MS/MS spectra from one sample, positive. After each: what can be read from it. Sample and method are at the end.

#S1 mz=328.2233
86.0931: I = 8
100.0726: I = 2
116.0683: I = 5
120.0772: I = 2
136.0736: I = 5
169.1332: I = 4 C9H17N2O+
182.0502: I = 16
183.0491: I = 2
183.1490: I = 8 C10H19N2O+
197.1269: I = 6 C10H17N2O2+
208.0292: I = 12
211.1439: I = 10 C11H19N2O2+
213.1591: I = 10 C11H21N2O2+
215.1386: I = 39 C10H19N2O3+
216.1415: I = 5
229.1533: I = 5 C11H21N2O3+
244.1670: I = 2
328.2229: I = 100 precursor
Assignment: [M+H]+ of C16H29N3O4; a weak lead is Ile-Pro-Val, CCC(C)C(N)C(=O)N1CCCC1C(=O)NC(C(=O)O)C(C)C or something close to it. Retention 2.5 min.
Ranked candidates for C16H29N3O4 [M+H]+: Ile-Pro-Val, CCC(C)C(N)C(=O)N1CCCC1C(=O)NC(C(=O)O)C(C)C: 0.14; Leu-Pro-Val, CC(C)CC(N)C(=O)N1CCCC1C(=O)NC(C(=O)O)C(C)C: 0.06; Leu-Val-Pro, CC(C)CC(N)C(=O)NC(C(=O)N1CCCC1C(=O)O)C(C)C: 0.03; something else: 0.77

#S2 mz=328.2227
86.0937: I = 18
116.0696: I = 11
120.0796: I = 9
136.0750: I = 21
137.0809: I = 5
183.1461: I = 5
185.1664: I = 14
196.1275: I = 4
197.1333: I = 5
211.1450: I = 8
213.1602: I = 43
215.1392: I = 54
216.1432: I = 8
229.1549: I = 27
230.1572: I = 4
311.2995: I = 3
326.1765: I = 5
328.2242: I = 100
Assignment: Small ions: 136.0750 C8H10NO+, 120.0796 C8H10N+, 116.0696 C5H10NO2+. Commonly read as 136.0750 (tyrosine immonium), 120.0796 (phenylalanine immonium), though other structures fit. No formula scored well. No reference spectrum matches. Retention 2.4 min.

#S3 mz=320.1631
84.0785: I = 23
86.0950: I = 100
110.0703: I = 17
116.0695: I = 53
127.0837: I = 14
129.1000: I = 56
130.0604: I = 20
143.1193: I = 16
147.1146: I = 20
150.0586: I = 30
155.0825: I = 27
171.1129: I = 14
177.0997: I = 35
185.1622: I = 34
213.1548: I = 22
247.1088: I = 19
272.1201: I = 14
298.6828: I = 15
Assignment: Best ion formula, uncertain: C13H26N3O4S+. Retention 2.4 min.

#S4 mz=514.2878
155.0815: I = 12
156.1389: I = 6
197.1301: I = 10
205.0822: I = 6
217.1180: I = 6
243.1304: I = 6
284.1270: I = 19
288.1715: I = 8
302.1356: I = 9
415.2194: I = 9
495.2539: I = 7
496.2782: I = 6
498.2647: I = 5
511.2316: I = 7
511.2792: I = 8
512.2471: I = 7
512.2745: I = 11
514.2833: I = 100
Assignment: Ion formula C23H40N5O8+; adduct and structure open. This scan alone may not settle the call. Retention 2.5 min.

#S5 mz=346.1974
86.0944: I = 100
101.0678: I = 34
132.1016: I = 38 C6H14NO2+
142.0849: I = 26 C7H12NO2+
187.1063: I = 48 C8H15N2O3+
200.1392: I = 32 C9H18N3O2+
201.1216: I = 83 C9H17N2O3+
203.1230: I = 23
214.1223: I = 42 C14H16NO+
215.1034: I = 58 C12H13N3O+•
215.1443: I = 28
216.1007: I = 23 C13H14NO2+
226.1548: I = 24 C11H20N3O2+
228.1344: I = 38
229.1174: I = 44 C10H17N2O4+
233.0886: I = 25
245.1281: I = 23 C14H17N2O2+
327.1995: I = 27
Assignment: Best ion formula, uncertain: C15H28N3O6+. Retention 2.4 min.
Ranked candidates for C15H27N3O6 [M+H]+: Val-Asp-Ile, CCC(C)C(NC(=O)C(CC(=O)O)NC(=O)C(N)C(C)C)C(=O)O: 0.14; Leu-Asp-Val, CC(C)CC(N)C(=O)NC(CC(=O)O)C(=O)NC(C(=O)O)C(C)C: 0.08; Val-Asp-Leu, CC(C)CC(NC(=O)C(CC(=O)O)NC(=O)C(N)C(C)C)C(=O)O: 0.07; Ile-Asp-Val, CCC(C)C(N)C(=O)NC(CC(=O)O)C(=O)NC(C(=O)O)C(C)C: 0.04; something else: 0.67

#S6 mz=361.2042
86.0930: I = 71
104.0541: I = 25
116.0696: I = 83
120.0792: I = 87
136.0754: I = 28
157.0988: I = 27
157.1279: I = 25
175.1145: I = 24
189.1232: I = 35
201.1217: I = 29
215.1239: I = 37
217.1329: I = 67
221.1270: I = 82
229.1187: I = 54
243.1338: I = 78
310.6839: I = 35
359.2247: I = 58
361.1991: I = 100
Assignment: Small ions: 136.0754 C8H10NO+, 116.0696 C5H10NO2+. Commonly read as 136.0754 (tyrosine immonium), though other structures fit. No formula scored well. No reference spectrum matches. Retention 2.5 min.

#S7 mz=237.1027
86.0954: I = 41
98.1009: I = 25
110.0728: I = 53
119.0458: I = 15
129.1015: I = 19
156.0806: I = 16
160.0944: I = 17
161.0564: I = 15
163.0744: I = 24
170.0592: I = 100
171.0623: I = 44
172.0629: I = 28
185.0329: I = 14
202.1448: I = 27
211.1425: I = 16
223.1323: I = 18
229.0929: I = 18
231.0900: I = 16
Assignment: Small ions: 156.0806 C11H10N+, 86.0954 C5H12N+. Commonly read as 86.0954 (leucine or isoleucine immonium), though other structures fit. No formula scored well. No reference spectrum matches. Retention 2.4 min.

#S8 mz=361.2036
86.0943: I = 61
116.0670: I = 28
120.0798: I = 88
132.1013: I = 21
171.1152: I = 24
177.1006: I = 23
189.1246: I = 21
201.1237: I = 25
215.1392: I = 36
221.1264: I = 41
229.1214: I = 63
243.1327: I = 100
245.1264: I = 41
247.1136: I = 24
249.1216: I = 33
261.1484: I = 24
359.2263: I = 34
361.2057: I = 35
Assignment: Small ions: 132.1013 C6H14NO2+, 120.0798 C8H10N+. Commonly read as 120.0798 (phenylalanine immonium), though other structures fit. No formula scored well. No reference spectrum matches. Retention 2.4 min.

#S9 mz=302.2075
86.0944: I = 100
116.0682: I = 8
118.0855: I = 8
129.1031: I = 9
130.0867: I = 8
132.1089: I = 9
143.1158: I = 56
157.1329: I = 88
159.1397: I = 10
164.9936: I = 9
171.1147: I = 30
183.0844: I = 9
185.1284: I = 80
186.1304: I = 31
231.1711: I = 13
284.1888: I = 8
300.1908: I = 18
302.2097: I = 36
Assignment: Best ion formula, uncertain: C14H28N3O4+. This scan alone may not settle the call. Retention 2.3 min.

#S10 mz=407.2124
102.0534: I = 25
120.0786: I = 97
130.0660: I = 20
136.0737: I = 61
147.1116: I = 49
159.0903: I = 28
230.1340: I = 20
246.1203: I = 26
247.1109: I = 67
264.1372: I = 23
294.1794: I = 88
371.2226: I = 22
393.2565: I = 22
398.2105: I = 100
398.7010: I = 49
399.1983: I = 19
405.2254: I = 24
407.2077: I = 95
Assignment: Small ions: 159.0903 C10H11N2+, 147.1116 C6H15N2O2+. Commonly read as 159.0903 (tryptophan immonium), though other structures fit. No formula scored well. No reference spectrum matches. Retention 2.5 min.

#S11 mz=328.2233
86.0945: I = 5
116.0683: I = 4
118.0872: I = 1
136.0745: I = 13 C8H10NO+
169.1326: I = 3 C9H17N2O+
182.0494: I = 4
183.1485: I = 4 C10H19N2O+
197.1294: I = 3
208.0284: I = 2
211.1431: I = 10 C11H19N2O2+
213.1596: I = 10 C11H21N2O2+
215.1070: I = 2
215.1386: I = 52 C10H19N2O3+
216.1401: I = 8
229.1548: I = 6 C11H21N2O3+
311.1982: I = 2
311.2931: I = 2
328.2235: I = 100 precursor
Assignment: [M+H]+ of C16H29N3O4; a weak lead is Ile-Pro-Val, CCC(C)C(N)C(=O)N1CCCC1C(=O)NC(C(=O)O)C(C)C or something close to it. Retention 2.4 min.
Ranked candidates for C16H29N3O4 [M+H]+: Ile-Pro-Val, CCC(C)C(N)C(=O)N1CCCC1C(=O)NC(C(=O)O)C(C)C: 0.14; Leu-Pro-Val, CC(C)CC(N)C(=O)N1CCCC1C(=O)NC(C(=O)O)C(C)C: 0.06; Leu-Val-Pro, CC(C)CC(N)C(=O)NC(C(=O)N1CCCC1C(=O)O)C(C)C: 0.03; something else: 0.77

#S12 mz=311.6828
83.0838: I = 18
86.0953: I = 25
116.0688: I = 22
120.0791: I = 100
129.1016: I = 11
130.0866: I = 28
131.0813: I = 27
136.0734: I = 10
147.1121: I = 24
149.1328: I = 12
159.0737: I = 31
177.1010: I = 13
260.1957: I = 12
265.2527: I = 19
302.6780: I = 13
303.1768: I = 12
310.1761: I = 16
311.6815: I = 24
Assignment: Small ions: 86.0953 C5H12N+. Commonly read as 86.0953 (leucine or isoleucine immonium), though other structures fit. No formula scored well. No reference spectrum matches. Retention 2.3 min.

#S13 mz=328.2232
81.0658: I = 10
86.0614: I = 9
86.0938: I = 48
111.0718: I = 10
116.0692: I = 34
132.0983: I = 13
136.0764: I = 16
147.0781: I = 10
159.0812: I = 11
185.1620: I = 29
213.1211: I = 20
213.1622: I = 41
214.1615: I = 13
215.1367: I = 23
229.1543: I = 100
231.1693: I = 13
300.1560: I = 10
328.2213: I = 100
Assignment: Ion C16H30N3O4+, likely [M+H]+ of C16H29N3O4; structure open. Retention 2.4 min.

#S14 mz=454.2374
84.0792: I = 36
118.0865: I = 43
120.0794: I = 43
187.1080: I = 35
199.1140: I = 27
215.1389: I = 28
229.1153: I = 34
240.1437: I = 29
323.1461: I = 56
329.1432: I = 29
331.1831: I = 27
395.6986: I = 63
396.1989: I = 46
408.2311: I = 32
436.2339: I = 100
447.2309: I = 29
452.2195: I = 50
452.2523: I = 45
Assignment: Neutral losses: CH2O2 to 408.2311. No formula scored well. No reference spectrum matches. Retention 2.4 min.

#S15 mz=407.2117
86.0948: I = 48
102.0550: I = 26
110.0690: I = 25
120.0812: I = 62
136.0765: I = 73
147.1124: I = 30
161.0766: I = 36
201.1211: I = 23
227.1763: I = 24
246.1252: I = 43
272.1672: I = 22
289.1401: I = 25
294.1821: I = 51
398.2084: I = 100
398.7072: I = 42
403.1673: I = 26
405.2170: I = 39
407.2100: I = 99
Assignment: Small ions: 147.1124 C6H15N2O2+, 102.0550 C4H8NO2+. No formula scored well. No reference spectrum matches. Retention 2.5 min.

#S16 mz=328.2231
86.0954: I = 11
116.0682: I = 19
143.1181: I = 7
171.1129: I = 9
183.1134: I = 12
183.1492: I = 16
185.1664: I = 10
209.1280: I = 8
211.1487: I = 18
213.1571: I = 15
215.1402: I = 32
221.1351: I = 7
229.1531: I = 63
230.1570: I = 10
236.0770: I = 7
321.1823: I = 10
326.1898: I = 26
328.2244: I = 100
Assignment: Small ions: 86.0954 C5H12N+. Commonly read as 86.0954 (leucine or isoleucine immonium), though other structures fit. No formula scored well. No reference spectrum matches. Retention 2.4 min.

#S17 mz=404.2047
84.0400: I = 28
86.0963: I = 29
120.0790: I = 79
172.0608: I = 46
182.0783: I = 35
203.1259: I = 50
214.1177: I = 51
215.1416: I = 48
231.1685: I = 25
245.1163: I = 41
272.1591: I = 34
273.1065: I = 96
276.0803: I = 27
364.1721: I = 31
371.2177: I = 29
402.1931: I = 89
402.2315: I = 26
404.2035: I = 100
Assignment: Small ions: 86.0963 C5H12N+. Commonly read as 86.0963 (leucine or isoleucine immonium), though other structures fit. No formula scored well. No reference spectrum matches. Retention 2.4 min.

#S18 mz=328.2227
86.0949: I = 33
116.0696: I = 100 C5H10NO2+
120.0819: I = 9
143.1178: I = 7 C7H15N2O+
173.1332: I = 13
183.1507: I = 28
185.1648: I = 28 C10H21N2O+
187.1439: I = 9 C9H19N2O2+
196.1339: I = 8
211.1440: I = 7 C11H19N2O2+
213.1583: I = 53 C11H21N2O2+
215.1389: I = 12 C10H19N2O3+
255.1261: I = 7
280.1635: I = 9 C14H22N3O3+
311.3001: I = 12
326.1668: I = 7
326.2098: I = 16
328.2258: I = 20
Assignment: Ion C16H30N3O4+, likely [M+H]+ of C16H29N3O4; structure open. Likely class: Carboxylic acids and derivatives. Retention 2.3 min.
Ranked candidates for C16H29N3O4 [M+H]+: Ile-Val-Pro, CCC(C)C(N)C(=O)NC(C(=O)N1CCCC1C(=O)O)C(C)C: 0.15; Val-Ile-Pro, CCC(C)C(NC(=O)C(N)C(C)C)C(=O)N1CCCC1C(=O)O: 0.10; Leu-Val-Pro, CC(C)CC(N)C(=O)NC(C(=O)N1CCCC1C(=O)O)C(C)C: 0.09; Val-Leu-Pro, CC(C)CC(NC(=O)C(N)C(C)C)C(=O)N1CCCC1C(=O)O: 0.07; something else: 0.59

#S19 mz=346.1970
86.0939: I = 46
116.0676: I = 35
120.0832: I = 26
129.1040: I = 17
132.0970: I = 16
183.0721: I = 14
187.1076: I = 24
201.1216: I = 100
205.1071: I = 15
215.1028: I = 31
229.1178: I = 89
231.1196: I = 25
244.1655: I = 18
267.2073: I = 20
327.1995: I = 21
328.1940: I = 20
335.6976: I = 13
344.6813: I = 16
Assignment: Best ion formula, uncertain: C15H28N3O6+. Retention 2.4 min.

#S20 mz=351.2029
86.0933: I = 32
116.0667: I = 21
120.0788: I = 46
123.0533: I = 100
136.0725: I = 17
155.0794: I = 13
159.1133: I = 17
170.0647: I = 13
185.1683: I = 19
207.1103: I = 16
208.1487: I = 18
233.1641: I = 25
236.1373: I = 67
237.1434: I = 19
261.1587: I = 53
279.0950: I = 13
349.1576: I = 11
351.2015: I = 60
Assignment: Ion formula C17H27N4O4+; adduct and structure open. This scan alone may not settle the call. Retention 2.5 min.

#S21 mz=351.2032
86.0942: I = 24
116.0689: I = 20
120.0780: I = 13
123.0531: I = 81
124.0593: I = 6
132.1000: I = 7
136.0750: I = 17 C8H10NO+
195.1149: I = 6
207.1149: I = 6
208.1454: I = 11 C13H20O2+•
233.1624: I = 10
236.1389: I = 100 C12H18N3O2+
237.1436: I = 24
261.1595: I = 12 C15H21N2O2+
319.1209: I = 6
333.1487: I = 10
349.1436: I = 7
351.2016: I = 72 precursor
Assignment: Ion C17H27N4O4+, likely [M+H]+ of C17H26N4O4; structure open. This scan alone may not settle the call. Retention 2.5 min.

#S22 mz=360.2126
86.0965: I = 27 C5H12N+
116.0698: I = 66 C5H10NO2+
118.0868: I = 31
120.0789: I = 43
130.0872: I = 21
147.1118: I = 24 C6H15N2O2+
183.1120: I = 47 C9H15N2O2+
200.1396: I = 26
201.1238: I = 25
215.1383: I = 37 C10H19N2O3+
217.1453: I = 26 C14H19NO+•
229.1222: I = 52 C15H17O2+
242.1505: I = 33
243.1348: I = 100 C14H17N3O+•
341.2233: I = 28
342.2075: I = 33
358.2040: I = 36
360.2102: I = 85 precursor
Assignment: Best ion formula, uncertain: C16H30N3O6+. Retention 2.4 min.
Ranked candidates for C16H29N3O6 [M+H]+: Leu-Glu-Val, CC(C)CC(N)C(=O)NC(CCC(=O)O)C(=O)NC(C(=O)O)C(C)C: 0.09; Ile-Glu-Val, CCC(C)C(N)C(=O)NC(CCC(=O)O)C(=O)NC(C(=O)O)C(C)C: 0.08; Val-Glu-Ile, CCC(C)C(NC(=O)C(CCC(=O)O)NC(=O)C(N)C(C)C)C(=O)O: 0.04; something else: 0.79

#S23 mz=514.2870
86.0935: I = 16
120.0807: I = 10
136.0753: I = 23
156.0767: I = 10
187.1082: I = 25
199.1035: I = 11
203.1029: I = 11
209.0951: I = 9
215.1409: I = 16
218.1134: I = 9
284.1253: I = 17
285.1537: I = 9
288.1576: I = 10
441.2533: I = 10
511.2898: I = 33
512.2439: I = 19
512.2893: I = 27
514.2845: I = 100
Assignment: Ion formula C23H40N5O8+; adduct and structure open. This scan alone may not settle the call. Retention 2.5 min.

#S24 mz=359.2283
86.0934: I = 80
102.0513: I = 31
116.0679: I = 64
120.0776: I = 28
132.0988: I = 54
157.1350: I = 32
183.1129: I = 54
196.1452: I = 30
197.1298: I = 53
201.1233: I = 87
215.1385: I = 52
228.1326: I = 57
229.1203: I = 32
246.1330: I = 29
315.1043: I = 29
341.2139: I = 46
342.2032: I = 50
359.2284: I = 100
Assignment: Best ion formula, uncertain: C16H31N4O5+. Retention 2.3 min.

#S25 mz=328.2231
86.0935: I = 20
116.0679: I = 15
143.1176: I = 7 C7H15N2O+
155.1169: I = 9 C8H15N2O+
183.1175: I = 5
183.1498: I = 10
185.1645: I = 11 C10H21N2O+
197.1311: I = 4 C15H17+
211.1153: I = 4
211.1430: I = 19 C11H19N2O2+
213.1572: I = 8
215.1384: I = 100 C10H19N2O3+
225.0971: I = 9
229.1540: I = 22 C11H21N2O3+
313.1335: I = 6
326.1446: I = 4
326.1878: I = 8
328.2236: I = 100 precursor
Assignment: [M+H]+ of C16H29N3O4; a weak lead is Ile-Pro-Val, CCC(C)C(N)C(=O)N1CCCC1C(=O)NC(C(=O)O)C(C)C or something close to it. Retention 2.3 min.
Ranked candidates for C16H29N3O4 [M+H]+: Ile-Pro-Val, CCC(C)C(N)C(=O)N1CCCC1C(=O)NC(C(=O)O)C(C)C: 0.14; Leu-Pro-Val, CC(C)CC(N)C(=O)N1CCCC1C(=O)NC(C(=O)O)C(C)C: 0.06; Leu-Val-Pro, CC(C)CC(N)C(=O)NC(C(=O)N1CCCC1C(=O)O)C(C)C: 0.03; something else: 0.77

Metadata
Source: Mus musculus
Instrument: maXis
Preparation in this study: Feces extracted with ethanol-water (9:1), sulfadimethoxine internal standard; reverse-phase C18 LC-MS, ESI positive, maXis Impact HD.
Treatment: high-fat diet
Strain: C57Bl/6
Antibiotics: none
Time: 6 months
Method: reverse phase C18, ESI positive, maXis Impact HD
Genotype: Iga knockout
Material: feces
Extract: ethanol-water (9:1)
Health: NASH, obesity, no IgA
Data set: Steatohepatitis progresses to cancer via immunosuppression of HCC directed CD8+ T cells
